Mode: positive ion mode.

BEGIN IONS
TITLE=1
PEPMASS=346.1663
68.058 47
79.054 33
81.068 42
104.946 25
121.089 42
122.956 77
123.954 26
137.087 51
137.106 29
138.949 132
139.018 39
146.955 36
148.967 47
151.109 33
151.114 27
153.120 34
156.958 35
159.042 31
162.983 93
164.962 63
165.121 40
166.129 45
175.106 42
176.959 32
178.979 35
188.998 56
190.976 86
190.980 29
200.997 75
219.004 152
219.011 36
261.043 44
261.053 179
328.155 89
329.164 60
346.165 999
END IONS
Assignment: Losses from the precursor: H2O to 328.155. Observed at 8.3 min. CE 15.

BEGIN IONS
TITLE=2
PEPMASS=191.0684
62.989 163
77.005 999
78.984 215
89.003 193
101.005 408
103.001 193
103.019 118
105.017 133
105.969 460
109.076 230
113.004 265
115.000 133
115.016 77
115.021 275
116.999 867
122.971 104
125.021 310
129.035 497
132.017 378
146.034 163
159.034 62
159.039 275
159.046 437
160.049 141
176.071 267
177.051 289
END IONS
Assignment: Not annotated. Observed at 8.4 min. CE 15.

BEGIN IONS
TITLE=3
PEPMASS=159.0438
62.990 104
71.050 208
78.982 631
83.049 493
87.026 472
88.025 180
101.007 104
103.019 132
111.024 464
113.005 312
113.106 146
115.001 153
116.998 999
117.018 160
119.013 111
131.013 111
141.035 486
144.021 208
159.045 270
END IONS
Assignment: Losses from the precursor: C2H4 to 131.013. Observed at 8.4 min. CE 15.

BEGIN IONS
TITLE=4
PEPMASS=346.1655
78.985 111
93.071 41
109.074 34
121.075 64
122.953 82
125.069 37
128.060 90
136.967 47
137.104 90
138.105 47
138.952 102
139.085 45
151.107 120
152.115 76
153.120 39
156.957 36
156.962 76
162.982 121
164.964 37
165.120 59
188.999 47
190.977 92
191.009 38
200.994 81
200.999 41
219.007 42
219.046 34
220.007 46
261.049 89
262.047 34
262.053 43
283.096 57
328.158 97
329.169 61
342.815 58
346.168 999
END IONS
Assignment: Unknown. Observed at 8.5 min. CE 15.

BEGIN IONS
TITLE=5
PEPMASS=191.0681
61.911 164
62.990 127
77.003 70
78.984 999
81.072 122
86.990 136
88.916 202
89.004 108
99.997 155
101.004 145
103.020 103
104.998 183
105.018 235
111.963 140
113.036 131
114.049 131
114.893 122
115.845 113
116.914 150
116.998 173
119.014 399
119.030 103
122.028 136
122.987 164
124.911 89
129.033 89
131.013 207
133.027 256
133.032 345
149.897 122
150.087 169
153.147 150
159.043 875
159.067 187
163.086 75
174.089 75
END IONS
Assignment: Losses from the precursor: CH4O to 159.043. Observed at 8.5 min. CE 15.

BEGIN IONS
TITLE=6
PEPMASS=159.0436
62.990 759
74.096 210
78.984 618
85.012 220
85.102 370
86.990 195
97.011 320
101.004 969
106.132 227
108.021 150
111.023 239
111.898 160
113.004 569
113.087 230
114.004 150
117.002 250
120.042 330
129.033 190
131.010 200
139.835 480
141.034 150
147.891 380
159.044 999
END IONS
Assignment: Losses from the precursor: CH2O to 129.033. Observed at 8.5 min. CE 15.

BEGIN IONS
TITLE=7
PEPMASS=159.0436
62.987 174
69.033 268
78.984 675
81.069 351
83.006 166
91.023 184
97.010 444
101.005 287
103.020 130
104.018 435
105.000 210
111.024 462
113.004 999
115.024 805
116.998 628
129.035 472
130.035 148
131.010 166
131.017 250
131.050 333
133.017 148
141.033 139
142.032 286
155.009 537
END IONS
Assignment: Losses from the precursor: H2O to 141.033, C3H6 to 116.998. Observed at 8.5 min. CE 15.

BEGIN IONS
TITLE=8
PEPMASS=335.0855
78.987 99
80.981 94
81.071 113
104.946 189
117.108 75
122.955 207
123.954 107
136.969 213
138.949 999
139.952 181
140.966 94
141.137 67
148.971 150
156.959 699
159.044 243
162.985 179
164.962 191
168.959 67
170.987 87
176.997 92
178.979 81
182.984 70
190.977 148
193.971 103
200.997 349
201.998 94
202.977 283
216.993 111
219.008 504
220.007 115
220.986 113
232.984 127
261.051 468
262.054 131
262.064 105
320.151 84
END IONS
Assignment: No annotation. Observed at 8.6 min. CE 15.

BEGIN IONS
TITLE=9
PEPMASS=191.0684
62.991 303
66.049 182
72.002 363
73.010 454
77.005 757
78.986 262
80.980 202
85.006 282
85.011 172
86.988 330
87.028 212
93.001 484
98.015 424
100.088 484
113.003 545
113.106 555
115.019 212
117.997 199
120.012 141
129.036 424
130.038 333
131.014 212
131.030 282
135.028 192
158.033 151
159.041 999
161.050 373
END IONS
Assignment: Losses from the precursor: CH4O to 159.041. Observed at 8.7 min. CE 15.

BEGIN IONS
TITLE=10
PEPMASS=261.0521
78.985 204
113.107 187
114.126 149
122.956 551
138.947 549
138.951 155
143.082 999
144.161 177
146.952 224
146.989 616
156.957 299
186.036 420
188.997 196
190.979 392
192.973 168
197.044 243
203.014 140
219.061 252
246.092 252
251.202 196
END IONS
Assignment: Unknown. Observed at 8.7 min. CE 15.

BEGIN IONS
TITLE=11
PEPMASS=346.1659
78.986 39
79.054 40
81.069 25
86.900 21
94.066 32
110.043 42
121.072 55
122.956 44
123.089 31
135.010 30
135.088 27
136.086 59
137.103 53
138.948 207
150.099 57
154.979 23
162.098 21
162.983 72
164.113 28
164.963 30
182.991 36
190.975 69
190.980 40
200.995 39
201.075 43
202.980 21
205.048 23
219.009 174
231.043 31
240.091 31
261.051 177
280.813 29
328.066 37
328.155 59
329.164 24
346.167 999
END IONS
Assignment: Losses from the precursor: H2O to 328.155. Observed at 8.8 min. CE 15.

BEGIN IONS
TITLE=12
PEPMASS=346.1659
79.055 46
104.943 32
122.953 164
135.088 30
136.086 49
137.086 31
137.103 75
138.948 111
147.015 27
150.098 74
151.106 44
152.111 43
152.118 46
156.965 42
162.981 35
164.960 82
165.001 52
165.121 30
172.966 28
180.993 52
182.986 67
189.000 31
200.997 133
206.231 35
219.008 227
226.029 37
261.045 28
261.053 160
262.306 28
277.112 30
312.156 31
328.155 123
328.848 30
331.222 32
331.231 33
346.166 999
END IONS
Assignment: Losses from the precursor: H2O to 328.155. Observed at 8.9 min. CE 15.

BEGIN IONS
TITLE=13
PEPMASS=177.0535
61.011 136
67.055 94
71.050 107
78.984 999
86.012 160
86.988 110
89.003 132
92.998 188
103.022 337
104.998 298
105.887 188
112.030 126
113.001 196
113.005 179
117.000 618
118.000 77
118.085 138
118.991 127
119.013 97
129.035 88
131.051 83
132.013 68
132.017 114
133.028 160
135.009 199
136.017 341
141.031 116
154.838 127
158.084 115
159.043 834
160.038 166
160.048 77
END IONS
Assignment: Losses from the precursor: H2O to 159.043, 2 H2O to 141.031. Observed at 8.9 min. CE 15.

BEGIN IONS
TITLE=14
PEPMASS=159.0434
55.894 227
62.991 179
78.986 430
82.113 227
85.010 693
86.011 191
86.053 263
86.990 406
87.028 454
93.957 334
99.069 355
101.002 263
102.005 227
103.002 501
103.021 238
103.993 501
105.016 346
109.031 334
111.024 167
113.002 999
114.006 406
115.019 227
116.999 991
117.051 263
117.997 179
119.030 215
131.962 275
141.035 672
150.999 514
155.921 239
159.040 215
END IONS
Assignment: Losses from the precursor: C2H6O to 113.002. Observed at 8.9 min. CE 15.

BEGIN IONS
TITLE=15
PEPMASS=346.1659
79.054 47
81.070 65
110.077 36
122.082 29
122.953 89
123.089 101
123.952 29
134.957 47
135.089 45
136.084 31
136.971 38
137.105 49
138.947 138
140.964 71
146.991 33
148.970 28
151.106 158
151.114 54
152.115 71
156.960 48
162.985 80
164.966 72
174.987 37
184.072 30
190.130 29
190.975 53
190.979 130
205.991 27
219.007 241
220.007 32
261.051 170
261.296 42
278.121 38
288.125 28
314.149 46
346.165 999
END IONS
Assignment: No confident match or formula. Observed at 9.0 min. CE 15.

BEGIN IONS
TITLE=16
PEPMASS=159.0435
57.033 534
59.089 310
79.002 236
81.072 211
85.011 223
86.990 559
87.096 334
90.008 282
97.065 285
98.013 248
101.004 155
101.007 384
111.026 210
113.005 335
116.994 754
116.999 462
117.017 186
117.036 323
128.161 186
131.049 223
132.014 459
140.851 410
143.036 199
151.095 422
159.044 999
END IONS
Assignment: Losses from the precursor: CO to 131.049. Observed at 9.1 min. CE 15.

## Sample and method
Instrument: Waters SYNAPT G2-S
